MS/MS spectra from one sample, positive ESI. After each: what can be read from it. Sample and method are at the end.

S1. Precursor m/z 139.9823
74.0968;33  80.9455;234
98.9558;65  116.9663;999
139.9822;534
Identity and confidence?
Likely inorganic or metal-containing ion. Estimated probability 0.80. tR 131 s.

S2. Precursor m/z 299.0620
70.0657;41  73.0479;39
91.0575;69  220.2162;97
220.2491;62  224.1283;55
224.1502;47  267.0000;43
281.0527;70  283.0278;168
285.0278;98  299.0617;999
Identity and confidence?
Likely metal adduct ion. Estimated probability 0.52. tR 112 s.

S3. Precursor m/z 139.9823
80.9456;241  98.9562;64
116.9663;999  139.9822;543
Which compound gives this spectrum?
Likely inorganic or metal-containing ion. Estimated probability 0.80. tR 121 s.

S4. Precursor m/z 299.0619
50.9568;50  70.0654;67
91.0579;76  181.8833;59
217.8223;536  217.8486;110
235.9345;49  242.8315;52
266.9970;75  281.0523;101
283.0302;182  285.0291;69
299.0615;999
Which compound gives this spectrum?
Losses from the precursor: H2O to 281.0523. Small ions: 70.0654 C4H8N+. tR 122 s.

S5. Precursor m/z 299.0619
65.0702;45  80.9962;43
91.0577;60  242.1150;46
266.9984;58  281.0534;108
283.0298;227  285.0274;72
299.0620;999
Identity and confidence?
Likely metal adduct ion. Estimated probability 0.52. tR 133 s.

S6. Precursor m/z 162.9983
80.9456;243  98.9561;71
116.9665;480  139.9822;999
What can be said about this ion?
Likely inorganic or metal-containing ion. Estimated probability 0.80. tR 109 s.

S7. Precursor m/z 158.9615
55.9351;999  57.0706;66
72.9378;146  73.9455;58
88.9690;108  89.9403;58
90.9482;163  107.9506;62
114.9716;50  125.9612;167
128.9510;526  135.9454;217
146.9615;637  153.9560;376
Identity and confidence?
Likely inorganic or metal-containing ion. Estimated probability 0.80. tR 131 s.

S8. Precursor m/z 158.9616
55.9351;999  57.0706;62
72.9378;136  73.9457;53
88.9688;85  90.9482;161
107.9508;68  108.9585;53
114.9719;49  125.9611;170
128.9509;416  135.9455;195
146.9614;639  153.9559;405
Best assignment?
Likely inorganic or metal-containing ion. Estimated probability 0.80. tR 126 s.

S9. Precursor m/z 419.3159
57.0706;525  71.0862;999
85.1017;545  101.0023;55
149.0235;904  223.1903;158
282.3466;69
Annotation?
Ion C26H43O4+, likely [M+H]+ of C26H42O4; structure open. Estimated probability 0.97. tR 108 s.
Possible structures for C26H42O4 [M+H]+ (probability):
  Diisononyl phthalate, CC(C)CCCCCCOC(=O)c1ccccc1C(=O)OCCCCCCC(C)C 30%
  Bis(3,5,5-trimethylhexyl) phthalate, CC(CCOC(=O)c1ccccc1C(=O)OCCC(C)CC(C)(C)C)CC(C)(C)C 5%
  bis(2,4-dimethylheptyl) benzene-1,2-dicarboxylate, CCCC(C)CC(C)COC(=O)c1ccccc1C(=O)OCC(C)CC(C)CCC 3%
  other 62%
Peak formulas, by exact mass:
  m/z 57.0706 C4H9+
  m/z 71.0862 C5H11+
  m/z 85.1017 C6H13+
  m/z 149.0235 C8H5O3+

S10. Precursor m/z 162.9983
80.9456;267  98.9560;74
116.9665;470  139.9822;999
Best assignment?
Likely inorganic or metal-containing ion. Estimated probability 0.80. tR 125 s.

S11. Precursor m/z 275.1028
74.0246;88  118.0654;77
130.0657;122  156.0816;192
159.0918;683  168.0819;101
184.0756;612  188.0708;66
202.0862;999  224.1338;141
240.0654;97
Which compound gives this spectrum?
Small ions: 159.0918 C10H11N2+, 156.0816 C11H10N+, 130.0657 C9H8N+, 118.0654 C8H8N+. Commonly read as 159.0918 (tryptophan immonium), though other structures fit. tR 114 s.

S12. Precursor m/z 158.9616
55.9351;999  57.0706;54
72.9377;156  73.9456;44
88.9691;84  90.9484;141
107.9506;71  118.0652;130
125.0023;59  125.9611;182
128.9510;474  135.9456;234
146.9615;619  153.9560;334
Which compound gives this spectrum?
Likely inorganic or metal-containing ion. Estimated probability 0.80. tR 115 s.

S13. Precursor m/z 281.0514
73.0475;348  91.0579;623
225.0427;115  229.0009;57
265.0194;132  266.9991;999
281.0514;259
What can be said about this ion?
Likely siloxane background ion. Estimated probability 0.95. tR 107 s.

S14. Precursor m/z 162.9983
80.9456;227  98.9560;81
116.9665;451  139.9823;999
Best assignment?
Likely inorganic or metal-containing ion. Estimated probability 0.80. tR 130 s.

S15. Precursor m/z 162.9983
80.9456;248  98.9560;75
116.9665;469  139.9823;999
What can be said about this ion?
Likely inorganic or metal-containing ion. Estimated probability 0.80. tR 115 s.

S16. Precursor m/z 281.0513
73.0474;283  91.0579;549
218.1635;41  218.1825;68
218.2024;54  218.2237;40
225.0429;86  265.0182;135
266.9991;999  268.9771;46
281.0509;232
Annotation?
Likely siloxane background ion. Estimated probability 0.95. tR 122 s.

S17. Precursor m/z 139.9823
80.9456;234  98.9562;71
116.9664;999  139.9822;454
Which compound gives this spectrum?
Likely inorganic or metal-containing ion. Estimated probability 0.80. tR 105 s.

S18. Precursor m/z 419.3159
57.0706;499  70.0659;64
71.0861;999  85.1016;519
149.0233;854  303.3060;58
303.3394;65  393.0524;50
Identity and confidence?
Ion C26H43O4+, likely [M+H]+ of C26H42O4; structure open. Class: Benzene and substituted derivatives. Estimated probability 0.97. tR 114 s.
Possible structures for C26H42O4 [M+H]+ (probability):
  Diisononyl phthalate, CC(C)CCCCCCOC(=O)c1ccccc1C(=O)OCCCCCCC(C)C 30%
  Bis(3,5,5-trimethylhexyl) phthalate, CC(CCOC(=O)c1ccccc1C(=O)OCCC(C)CC(C)(C)C)CC(C)(C)C 5%
  bis(2,4-dimethylheptyl) benzene-1,2-dicarboxylate, CCCC(C)CC(C)COC(=O)c1ccccc1C(=O)OCC(C)CC(C)CCC 3%
  other 62%
Peak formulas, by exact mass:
  m/z 57.0706 C4H9+
  m/z 71.0861 C5H11+
  m/z 85.1016 C6H13+
  m/z 149.0233 C8H5O3+
  m/z 303.3060 C22H39+

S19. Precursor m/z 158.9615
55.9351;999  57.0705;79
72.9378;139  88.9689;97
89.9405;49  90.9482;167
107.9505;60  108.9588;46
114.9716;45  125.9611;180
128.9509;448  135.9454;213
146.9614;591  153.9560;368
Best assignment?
Likely inorganic or metal-containing ion. Estimated probability 0.80. tR 104 s.

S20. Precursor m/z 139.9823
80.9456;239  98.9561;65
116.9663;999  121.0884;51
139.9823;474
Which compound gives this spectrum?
Likely inorganic or metal-containing ion. Estimated probability 0.80. tR 110 s.

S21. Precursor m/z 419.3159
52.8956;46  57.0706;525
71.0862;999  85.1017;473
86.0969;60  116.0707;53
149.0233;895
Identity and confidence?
Ion C26H43O4+, likely [M+H]+ of C26H42O4; structure open. Class: Benzene and substituted derivatives. Estimated probability 0.98. tR 124 s.
Possible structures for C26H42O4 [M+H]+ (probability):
  Diisononyl phthalate, CC(C)CCCCCCOC(=O)c1ccccc1C(=O)OCCCCCCC(C)C 30%
  Bis(3,5,5-trimethylhexyl) phthalate, CC(CCOC(=O)c1ccccc1C(=O)OCCC(C)CC(C)(C)C)CC(C)(C)C 5%
  bis(2,4-dimethylheptyl) benzene-1,2-dicarboxylate, CCCC(C)CC(C)COC(=O)c1ccccc1C(=O)OCC(C)CC(C)CCC 3%
  other 62%
Peak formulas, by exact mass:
  m/z 57.0706 C4H9+
  m/z 71.0862 C5H11+
  m/z 85.1017 C6H13+
  m/z 149.0233 C8H5O3+

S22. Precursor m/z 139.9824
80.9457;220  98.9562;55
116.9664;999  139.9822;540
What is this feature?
Likely inorganic or metal-containing ion. Estimated probability 0.80. tR 115 s.

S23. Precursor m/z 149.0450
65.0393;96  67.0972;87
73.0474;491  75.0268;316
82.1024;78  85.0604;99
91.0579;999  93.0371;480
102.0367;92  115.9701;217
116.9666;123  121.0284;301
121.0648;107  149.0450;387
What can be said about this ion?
Unknown. tR 107 s.

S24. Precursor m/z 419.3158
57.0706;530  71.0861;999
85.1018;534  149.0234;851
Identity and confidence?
Ion C26H43O4+, likely [M+H]+ of C26H42O4; structure open. Class: Benzene and substituted derivatives. Estimated probability 0.98. tR 119 s.
Possible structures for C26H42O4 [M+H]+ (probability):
  Diisononyl phthalate, CC(C)CCCCCCOC(=O)c1ccccc1C(=O)OCCCCCCC(C)C 30%
  Bis(3,5,5-trimethylhexyl) phthalate, CC(CCOC(=O)c1ccccc1C(=O)OCCC(C)CC(C)(C)C)CC(C)(C)C 5%
  bis(2,4-dimethylheptyl) benzene-1,2-dicarboxylate, CCCC(C)CC(C)COC(=O)c1ccccc1C(=O)OCC(C)CC(C)CCC 3%
  other 62%
Peak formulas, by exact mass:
  m/z 57.0706 C4H9+
  m/z 71.0861 C5H11+
  m/z 85.1018 C6H13+
  m/z 149.0234 C8H5O3+

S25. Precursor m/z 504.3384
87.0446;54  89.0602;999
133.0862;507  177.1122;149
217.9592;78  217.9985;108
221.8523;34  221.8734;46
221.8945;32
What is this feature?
Tentatively CCOCCOCCOCCOCCOCCOCCOCCOCCOCCOCCO (C22H46O11, [M+NH4]+). Class: Organooxygen compounds. Estimated probability 0.61. tR 127 s.
Possible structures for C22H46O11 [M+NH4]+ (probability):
  CCOCCOCCOCCOCCOCCOCCOCCOCCOCCOCCO 61%
  OCCOCCOCCOCCOCCCCOCCOCCOCCOCCOCCO 3%
  other 36%
Peak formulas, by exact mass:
  m/z 87.0446 C4H7O2+
  m/z 89.0602 C4H9O2+
  m/z 133.0862 C6H13O3+
  m/z 177.1122 C8H17O4+

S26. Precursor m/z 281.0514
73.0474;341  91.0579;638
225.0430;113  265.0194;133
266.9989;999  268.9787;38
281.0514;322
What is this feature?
Likely siloxane background ion. Estimated probability 0.95. tR 128 s.

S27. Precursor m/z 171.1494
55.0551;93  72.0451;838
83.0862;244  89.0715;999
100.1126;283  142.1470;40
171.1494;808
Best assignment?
Ion C9H19N2O+, likely [M+H]+ of C9H18N2O; structure open. Estimated probability 0.89. tR 108 s.
Possible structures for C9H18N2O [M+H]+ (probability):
  3-Cyclohexyl-1,1-dimethylurea, CN(C)C(=O)NC1CCCCC1 28%
  other 72%
Peak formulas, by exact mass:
  m/z 55.0551 C4H7+
  m/z 72.0451 C3H6NO+ loss of C6H13N
  m/z 83.0862 C6H11+ loss of C3H8N2O
  m/z 89.0715 C3H9N2O+ loss of C6H10
  m/z 100.1126 C6H14N+ loss of C3H5NO
  m/z 171.1494 C9H19N2O+ (precursor)

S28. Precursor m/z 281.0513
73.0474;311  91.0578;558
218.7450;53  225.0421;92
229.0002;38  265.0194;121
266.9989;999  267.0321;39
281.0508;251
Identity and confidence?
Likely siloxane background ion. Estimated probability 0.95. tR 117 s.

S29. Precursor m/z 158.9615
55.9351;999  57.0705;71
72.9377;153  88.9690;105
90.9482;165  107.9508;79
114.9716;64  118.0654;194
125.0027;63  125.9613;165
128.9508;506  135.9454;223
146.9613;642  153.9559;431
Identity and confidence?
Likely inorganic or metal-containing ion. Estimated probability 0.80. tR 120 s.

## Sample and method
Organisms in the study include: Botrytis cinerea, Bacillus subtilis
MS platform: Q Exactive HF
This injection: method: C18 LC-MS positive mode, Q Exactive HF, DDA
Dataset: Botrytis-Bacillus - Interaction
